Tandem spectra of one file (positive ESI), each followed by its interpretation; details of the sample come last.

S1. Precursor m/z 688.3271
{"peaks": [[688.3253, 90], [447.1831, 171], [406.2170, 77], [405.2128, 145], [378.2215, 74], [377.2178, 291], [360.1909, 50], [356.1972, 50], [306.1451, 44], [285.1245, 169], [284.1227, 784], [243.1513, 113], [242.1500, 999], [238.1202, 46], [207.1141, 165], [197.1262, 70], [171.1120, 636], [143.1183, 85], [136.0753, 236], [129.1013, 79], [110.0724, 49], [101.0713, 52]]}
Best ion formula, uncertain: C30H47N7NaO10+. This ion alone may not settle the call. Confidence 0.71. tR 204 s.
Fragment ions: 101.0713 = C4H9N2O+ | 129.1013 = C6H13N2O+ | 136.0753 = C8H10NO+ | 143.1183 = C7H15N2O+ | 171.1120 = C8H15N2O2+ | 197.1262 = C8H18N2NaO2+ | 238.1202 = C14H17NNaO+ | 688.3253 = precursor

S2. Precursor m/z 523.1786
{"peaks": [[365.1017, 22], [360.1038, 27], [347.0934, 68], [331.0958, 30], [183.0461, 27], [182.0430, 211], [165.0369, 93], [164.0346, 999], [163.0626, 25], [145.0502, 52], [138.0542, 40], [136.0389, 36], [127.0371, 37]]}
Likely DIBOA + O-Hex-Hex, O=C1C(OC2OC(CO)C(OC3OC(CO)C(O)C(O)C3O)C(O)C2O)Oc2ccccc2N1O or a close isomer (C20H27NO14, [M+NH4]+). Likely class: Benzoxazines. Confidence 0.89. tR 114 s.
Chance of each structure for C20H27NO14 [M+NH4]+: DIBOA + O-Hex-Hex, O=C1C(OC2OC(CO)C(OC3OC(CO)C(O)C(O)C3O)C(O)C2O)Oc2ccccc2N1O (0.36) | O=C1C(OC2OC(COC3OC(CO)C(O)C(O)C3O)C(O)C(O)C2O)Oc2ccccc2N1O (in silico) (0.03) | other (0.61)
Fragment ions: 138.0542 = C7H8NO2+ | 164.0346 = C8H6NO3+ | 347.0934 = C9H19N2O12+

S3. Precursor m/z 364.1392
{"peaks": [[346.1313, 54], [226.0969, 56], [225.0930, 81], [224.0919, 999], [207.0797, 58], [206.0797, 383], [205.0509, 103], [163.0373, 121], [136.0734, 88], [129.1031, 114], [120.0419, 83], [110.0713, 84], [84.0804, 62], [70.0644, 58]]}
Best ion formula, uncertain: C18H22NO7+. Confidence 0.73. tR 186 s.
Fragment ions: 70.0644 = C4H8N+ | 84.0804 = C5H10N+ | 206.0797 = C11H12NO3+ | 207.0797 = C15H11O+ | 224.0919 = C11H14NO4+

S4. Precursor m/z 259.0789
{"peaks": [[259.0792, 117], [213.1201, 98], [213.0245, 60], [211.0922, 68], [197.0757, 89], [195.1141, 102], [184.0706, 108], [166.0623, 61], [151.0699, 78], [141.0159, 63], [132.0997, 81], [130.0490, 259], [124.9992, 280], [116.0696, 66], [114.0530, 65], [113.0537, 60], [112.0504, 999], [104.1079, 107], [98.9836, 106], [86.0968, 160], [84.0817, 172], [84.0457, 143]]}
Small ions: 130.0490 C5H8NO3+, 116.0696 C5H10NO2+. Formula: undetermined. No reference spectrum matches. tR 21 s.

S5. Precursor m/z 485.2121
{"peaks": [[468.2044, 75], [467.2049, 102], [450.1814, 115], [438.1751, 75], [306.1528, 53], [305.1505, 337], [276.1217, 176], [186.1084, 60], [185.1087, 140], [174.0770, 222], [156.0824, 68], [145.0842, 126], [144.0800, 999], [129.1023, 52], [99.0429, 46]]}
Small ions: 144.0800 C10H10N+, 129.1023 C6H13N2O+. Formula: undetermined. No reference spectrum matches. tR 74 s.

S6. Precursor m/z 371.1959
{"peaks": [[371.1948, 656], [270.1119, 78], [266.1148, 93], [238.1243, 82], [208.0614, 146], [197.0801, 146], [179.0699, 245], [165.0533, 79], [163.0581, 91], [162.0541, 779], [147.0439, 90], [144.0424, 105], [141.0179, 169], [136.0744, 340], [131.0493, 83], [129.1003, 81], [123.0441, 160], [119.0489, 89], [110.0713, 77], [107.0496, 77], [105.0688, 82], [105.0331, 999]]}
Best ion formula, uncertain: C21H27N2O4+. Confidence 0.53. tR 197 s.
Fragment ions: 105.0331 = C7H5O+ | 105.0688 = C8H9+ | 107.0496 = C7H7O+ | 119.0489 = C8H7O+ | 123.0441 = C7H7O2+ | 131.0493 = C9H7O+ | 136.0744 = C8H10NO+ | 141.0179 = C6H5O4+ | 147.0439 = C9H7O2+ | 162.0541 = C9H8NO2+ | 165.0533 = C9H9O3+ | 179.0699 = C10H11O3+ | 197.0801 = C10H13O4+ | 208.0614 = C13H8N2O+• | 270.1119 = C16H16NO3+ | 371.1948 = precursor

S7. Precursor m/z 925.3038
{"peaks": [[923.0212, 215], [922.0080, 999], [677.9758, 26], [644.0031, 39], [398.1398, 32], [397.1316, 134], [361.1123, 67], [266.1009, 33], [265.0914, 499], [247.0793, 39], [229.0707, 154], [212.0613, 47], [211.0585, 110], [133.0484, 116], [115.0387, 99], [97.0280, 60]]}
Best ion formula, uncertain: C35H57O28+. Some main peaks are unassigned, so the spectrum may be mixed. tR 163 s.

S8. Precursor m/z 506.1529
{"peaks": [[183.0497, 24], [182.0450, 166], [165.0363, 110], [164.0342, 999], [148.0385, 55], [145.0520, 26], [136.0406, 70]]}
Likely DIBOA + O-Hex-Hex, O=C1C(OC2OC(CO)C(OC3OC(CO)C(O)C(O)C3O)C(O)C2O)Oc2ccccc2N1O or a close isomer (C20H27NO14, [M+H]+). Likely class: Benzoxazines. Confidence 0.90. tR 116 s.
Chance of each structure for C20H27NO14 [M+H]+: DIBOA + O-Hex-Hex, O=C1C(OC2OC(CO)C(OC3OC(CO)C(O)C(O)C3O)C(O)C2O)Oc2ccccc2N1O (0.18) | O=C1C(OC2OC(COC3OC(CO)C(O)C(O)C3O)C(O)C(O)C2O)Oc2ccccc2N1O (in silico) (0.04) | other (0.78)
Fragment ions: 148.0385 = C8H6NO2+ | 164.0342 = C8H6NO3+ | 182.0450 = C8H8NO4+

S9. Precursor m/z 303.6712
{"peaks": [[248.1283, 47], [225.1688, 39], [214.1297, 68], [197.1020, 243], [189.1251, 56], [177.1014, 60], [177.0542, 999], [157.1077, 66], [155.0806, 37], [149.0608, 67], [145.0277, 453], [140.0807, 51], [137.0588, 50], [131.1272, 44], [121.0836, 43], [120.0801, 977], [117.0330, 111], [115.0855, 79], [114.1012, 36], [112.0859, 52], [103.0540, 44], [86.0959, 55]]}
Small ions: 86.0959 C5H12N+. Formula: undetermined. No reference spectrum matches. tR 194 s.

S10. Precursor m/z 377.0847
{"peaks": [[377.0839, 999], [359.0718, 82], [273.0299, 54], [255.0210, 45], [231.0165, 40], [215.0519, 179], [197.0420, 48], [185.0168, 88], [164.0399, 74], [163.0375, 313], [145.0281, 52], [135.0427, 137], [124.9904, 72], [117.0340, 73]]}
Composition C16H18NaO9+; not identified further. This ion alone may not settle the call. tR 138 s.

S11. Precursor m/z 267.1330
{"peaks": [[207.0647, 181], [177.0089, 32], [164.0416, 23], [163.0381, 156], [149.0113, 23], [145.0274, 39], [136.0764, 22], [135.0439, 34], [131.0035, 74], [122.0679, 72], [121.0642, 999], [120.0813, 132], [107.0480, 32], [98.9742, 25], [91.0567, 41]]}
[M+H]+ of C13H18N2O4; best candidate, uncertain: COc1ccc(CNC(CCC(N)=O)C(=O)O)cc1. Likely class: Carboxylic acids and derivatives. Confidence 0.60. tR 109 s.
Chance of each structure for C13H18N2O4 [M+H]+: COc1ccc(CNC(CCC(N)=O)C(=O)O)cc1 (0.60) | N5-(4-methoxybenzyl)glutamine, COc1ccc(CNC(=O)CCC(N)C(=O)O)cc1 (0.07) | gamma-glutamyltyramine, NC(CCC(=O)NCCc1ccc(O)cc1)C(=O)O (0.04) | other (0.29)
Fragment ions: 121.0642 = C8H9O+ | 163.0381 = C9H7O3+ | 207.0647 = C11H11O4+

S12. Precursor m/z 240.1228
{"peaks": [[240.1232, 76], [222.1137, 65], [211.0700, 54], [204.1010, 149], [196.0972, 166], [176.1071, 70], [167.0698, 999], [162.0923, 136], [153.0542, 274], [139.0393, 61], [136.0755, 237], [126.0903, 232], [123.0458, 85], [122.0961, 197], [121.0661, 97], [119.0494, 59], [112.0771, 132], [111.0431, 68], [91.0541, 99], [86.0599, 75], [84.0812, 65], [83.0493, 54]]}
Likely formula C12H17NO4 ([M+H]+, ion C12H18NO4+). Confidence 0.88. tR 27 s.
Fragment ions: 83.0493 = C5H7O+ | 84.0812 = C5H10N+ | 86.0599 = C4H8NO+ | 91.0541 = C7H7+ | 111.0431 = C6H7O2+ | 119.0494 = C8H7O+ | 122.0961 = C8H12N+ | 126.0903 = C7H12NO+ | 136.0755 = C8H10NO+ | 139.0393 = C7H7O3+ | 153.0542 = C8H9O3+ | 167.0698 = C9H11O3+ | 176.1071 = C11H14NO+ | 196.0972 = C10H14NO3+ | 204.1010 = C12H14NO2+ | 240.1232 = precursor

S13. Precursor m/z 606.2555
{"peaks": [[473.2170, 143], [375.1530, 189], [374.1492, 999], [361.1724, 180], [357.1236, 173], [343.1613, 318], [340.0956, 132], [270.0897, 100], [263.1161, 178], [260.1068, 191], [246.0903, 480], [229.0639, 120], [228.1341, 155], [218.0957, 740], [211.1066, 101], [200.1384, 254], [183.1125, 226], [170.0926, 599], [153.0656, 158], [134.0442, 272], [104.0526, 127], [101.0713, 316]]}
Small ions: 101.0713 C4H9N2O+. Formula: undetermined. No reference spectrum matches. tR 82 s.

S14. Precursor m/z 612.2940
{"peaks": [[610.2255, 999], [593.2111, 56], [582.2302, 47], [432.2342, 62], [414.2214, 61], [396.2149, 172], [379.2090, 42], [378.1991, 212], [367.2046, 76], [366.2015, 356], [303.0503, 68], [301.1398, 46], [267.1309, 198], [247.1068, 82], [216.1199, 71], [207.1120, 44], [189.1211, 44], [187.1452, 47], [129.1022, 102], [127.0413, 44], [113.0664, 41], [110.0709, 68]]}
Small ions: 129.1022 C6H13N2O+, 110.0709 C5H8N3+. Formula: undetermined. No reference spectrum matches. tR 185 s.

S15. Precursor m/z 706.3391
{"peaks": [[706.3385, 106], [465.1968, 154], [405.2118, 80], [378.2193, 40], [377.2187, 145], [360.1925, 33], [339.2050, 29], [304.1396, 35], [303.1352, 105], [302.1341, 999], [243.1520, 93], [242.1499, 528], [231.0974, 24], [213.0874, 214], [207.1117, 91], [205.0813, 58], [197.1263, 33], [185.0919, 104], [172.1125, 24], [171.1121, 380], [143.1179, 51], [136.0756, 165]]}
Small ions: 143.1179 C7H15N2O+, 136.0756 C8H10NO+. Often a marker: 136.0756 (tyrosine immonium); isomers are possible. Formula: undetermined. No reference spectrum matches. tR 189 s.

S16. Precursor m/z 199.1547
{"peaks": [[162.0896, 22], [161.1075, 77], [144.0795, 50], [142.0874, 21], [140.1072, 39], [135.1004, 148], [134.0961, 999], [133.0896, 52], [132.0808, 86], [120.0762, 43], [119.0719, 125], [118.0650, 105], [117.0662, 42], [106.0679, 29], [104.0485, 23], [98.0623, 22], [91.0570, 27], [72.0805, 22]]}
Formula: undetermined. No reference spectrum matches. tR 39 s.

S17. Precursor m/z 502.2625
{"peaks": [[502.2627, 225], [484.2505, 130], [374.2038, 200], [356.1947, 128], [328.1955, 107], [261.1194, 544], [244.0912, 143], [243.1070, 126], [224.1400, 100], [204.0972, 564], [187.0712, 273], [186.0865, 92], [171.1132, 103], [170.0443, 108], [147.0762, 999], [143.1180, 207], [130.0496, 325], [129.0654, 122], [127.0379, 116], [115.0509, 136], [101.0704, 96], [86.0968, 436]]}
Neutral losses: H2O to 484.2505. Small ions: 147.0762 C5H11N2O3+, 143.1180 C7H15N2O+, 130.0496 C5H8NO3+, 129.0654 C5H9N2O2+, 101.0704 C4H9N2O+, 86.0968 C5H12N+. Often a marker: 86.0968 (leucine or isoleucine immonium); isomers are possible. Formula: undetermined. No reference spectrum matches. tR 42 s.

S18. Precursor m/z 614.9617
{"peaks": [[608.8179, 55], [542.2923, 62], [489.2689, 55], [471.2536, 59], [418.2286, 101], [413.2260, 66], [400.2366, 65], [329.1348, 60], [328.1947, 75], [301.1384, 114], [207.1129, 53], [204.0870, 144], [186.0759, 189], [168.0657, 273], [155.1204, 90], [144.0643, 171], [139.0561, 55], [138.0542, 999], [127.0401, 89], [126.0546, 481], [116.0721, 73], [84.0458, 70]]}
Small ions: 168.0657 C8H10NO3+, 144.0643 C6H10NO3+. Formula: undetermined. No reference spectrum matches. tR 169 s.

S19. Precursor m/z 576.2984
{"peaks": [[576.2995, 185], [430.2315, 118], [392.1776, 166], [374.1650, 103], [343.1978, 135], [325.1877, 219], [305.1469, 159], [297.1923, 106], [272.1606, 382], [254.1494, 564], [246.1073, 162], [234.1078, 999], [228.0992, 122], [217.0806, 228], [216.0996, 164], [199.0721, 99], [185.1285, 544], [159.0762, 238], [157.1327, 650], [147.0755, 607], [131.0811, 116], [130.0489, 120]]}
Small ions: 159.0762 C6H11N2O3+, 147.0755 C5H11N2O3+, 131.0811 C5H11N2O2+, 130.0489 C5H8NO3+. Formula: undetermined. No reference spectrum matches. tR 38 s.

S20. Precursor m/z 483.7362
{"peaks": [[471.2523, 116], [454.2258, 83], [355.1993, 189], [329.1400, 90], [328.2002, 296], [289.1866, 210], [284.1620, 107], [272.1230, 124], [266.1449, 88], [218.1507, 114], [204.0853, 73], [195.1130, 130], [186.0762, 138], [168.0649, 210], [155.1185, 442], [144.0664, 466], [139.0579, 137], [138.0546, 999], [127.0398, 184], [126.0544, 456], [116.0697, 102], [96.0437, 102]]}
Small ions: 155.1185 C8H15N2O+, 116.0697 C5H10NO2+. Formula: undetermined. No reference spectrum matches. tR 37 s.

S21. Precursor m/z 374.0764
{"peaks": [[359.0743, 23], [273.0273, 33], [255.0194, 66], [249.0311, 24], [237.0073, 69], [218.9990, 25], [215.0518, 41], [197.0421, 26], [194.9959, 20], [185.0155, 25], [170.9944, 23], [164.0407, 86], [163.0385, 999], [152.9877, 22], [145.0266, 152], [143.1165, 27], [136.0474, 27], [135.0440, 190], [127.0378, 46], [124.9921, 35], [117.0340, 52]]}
Formula: undetermined. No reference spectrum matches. tR 139 s.

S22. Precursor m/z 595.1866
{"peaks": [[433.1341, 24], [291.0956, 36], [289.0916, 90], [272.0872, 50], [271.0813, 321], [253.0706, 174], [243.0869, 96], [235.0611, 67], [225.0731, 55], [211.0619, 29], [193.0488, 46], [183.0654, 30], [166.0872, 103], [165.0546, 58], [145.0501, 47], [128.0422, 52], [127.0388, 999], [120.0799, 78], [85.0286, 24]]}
Neutral losses: C12H20O10 to 271.0813. Small ions: 127.0388 C6H7O3+. Formula: undetermined. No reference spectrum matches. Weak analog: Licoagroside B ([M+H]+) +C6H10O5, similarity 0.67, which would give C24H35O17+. tR 31 s.

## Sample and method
Source given for the study: food metagenome
Acquired on: maXis
Method: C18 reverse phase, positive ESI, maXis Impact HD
Extract: ethanol-water
Material: food
Study: GFOP - Food - Plate1-26;28
